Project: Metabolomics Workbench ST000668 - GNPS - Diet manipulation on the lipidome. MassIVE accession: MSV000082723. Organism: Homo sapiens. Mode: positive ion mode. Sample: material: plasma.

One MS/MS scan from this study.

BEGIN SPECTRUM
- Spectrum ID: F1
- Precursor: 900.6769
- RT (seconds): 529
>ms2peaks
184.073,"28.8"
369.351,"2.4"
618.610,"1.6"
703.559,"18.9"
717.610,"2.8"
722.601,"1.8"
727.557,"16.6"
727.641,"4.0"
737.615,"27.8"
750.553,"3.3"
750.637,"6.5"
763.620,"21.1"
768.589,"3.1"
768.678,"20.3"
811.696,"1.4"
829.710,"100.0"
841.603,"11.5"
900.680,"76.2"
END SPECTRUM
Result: Best ion formula, uncertain: C52H96NNaO7P+. This ion alone may not settle the call. Estimated probability 0.59.
Peak formulas, by exact mass: 841.603 C49H87NaO7P+ (loss of C3H9N); 900.680 C52H96NNaO7P+ precursor
